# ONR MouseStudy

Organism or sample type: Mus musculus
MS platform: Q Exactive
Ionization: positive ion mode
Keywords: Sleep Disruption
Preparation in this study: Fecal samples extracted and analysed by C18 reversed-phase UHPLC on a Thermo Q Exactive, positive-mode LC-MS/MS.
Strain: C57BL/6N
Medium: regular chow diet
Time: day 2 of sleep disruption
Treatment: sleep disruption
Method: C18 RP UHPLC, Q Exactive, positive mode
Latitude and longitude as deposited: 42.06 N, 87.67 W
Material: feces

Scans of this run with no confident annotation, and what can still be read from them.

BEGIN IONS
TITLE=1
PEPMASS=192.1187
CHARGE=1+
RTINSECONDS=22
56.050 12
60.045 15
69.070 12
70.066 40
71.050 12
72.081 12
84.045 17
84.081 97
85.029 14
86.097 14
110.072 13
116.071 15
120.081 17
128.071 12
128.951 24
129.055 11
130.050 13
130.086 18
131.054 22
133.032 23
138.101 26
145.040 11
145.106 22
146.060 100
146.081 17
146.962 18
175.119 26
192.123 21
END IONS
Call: Fragments with one fitting formula: 86.097 C5H12N+, 84.081 C5H10N+, 70.066 C4H8N+, 69.070 C5H9+, 60.045 C2H6NO+.

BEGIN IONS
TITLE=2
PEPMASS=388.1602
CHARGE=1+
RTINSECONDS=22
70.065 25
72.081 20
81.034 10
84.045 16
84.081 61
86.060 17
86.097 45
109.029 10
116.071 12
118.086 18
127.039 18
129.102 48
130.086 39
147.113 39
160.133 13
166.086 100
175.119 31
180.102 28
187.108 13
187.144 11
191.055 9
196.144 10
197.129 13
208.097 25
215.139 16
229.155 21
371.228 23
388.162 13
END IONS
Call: Losses from the precursor: C6H12O6 to 208.097. C17H26NO9+; most likely C17H25NO9 as [M+H]+. No structure assigned. This scan alone may not settle the call. Confidence 0.73.

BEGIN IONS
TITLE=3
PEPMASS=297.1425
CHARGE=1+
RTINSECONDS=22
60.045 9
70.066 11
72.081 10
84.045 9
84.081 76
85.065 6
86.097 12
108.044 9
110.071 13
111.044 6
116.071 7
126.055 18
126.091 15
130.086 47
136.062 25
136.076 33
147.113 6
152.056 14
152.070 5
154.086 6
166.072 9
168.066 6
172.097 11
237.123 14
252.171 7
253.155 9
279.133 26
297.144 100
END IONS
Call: Losses from the precursor: H2O to 279.133, C2H4O2 to 237.123. Peaks explained: 279.133 C14H19N2O4+, 136.076 C8H10NO+, 130.086 C6H12NO2+, 84.081 C5H10N+. C14H21N2O5+; most likely C14H20N2O5 as [M+H]+. No structure assigned. Confidence 0.77.
